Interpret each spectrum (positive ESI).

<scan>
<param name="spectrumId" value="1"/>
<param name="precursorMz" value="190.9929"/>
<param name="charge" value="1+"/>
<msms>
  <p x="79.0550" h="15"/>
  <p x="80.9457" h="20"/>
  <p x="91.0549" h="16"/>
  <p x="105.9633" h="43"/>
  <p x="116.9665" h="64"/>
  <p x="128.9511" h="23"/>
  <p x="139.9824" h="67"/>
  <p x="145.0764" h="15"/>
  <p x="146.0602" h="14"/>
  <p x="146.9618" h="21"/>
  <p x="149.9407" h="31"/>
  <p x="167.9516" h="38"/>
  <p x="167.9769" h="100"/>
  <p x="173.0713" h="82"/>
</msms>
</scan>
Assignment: Likely inorganic or metal-containing ion. (p = 0.80). Retention time: 44 s.

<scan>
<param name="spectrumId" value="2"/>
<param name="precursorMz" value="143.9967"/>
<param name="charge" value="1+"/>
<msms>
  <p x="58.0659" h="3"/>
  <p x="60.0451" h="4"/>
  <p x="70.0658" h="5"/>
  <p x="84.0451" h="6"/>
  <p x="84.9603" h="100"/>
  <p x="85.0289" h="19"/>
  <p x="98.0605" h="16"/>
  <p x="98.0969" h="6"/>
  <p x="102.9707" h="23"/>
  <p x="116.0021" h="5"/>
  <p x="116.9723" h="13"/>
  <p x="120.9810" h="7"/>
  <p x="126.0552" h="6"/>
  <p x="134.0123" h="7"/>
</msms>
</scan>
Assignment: Reads as calcium adduct ion (CaC4H5N2Na+). A better scan would help confirm this. (p = 0.78). Retention time: 44 s.

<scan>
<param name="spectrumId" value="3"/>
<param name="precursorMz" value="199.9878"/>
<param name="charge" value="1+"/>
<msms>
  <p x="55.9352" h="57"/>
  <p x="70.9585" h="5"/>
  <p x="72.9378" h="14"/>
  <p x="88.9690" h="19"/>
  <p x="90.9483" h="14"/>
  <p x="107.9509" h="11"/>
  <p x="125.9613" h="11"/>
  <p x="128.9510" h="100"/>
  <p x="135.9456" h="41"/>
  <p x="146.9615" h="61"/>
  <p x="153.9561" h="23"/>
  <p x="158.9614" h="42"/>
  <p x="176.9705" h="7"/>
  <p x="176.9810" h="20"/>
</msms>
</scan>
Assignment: Likely inorganic or metal-containing ion. (p = 0.80). Retention time: 43 s.

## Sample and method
Sample origin: Mus musculus
Mass spectrometer: Q Exactive Plus
Run details: health: influenza; material: plasma; extract: methanol-water then dichloromethane-methanol; treatment: influenza A virus infection; method: C8 reverse phase, positive polarity, ddMS2, Q Exactive Plus; latitude and longitude as deposited: 35.19 N, 97.44 W
Data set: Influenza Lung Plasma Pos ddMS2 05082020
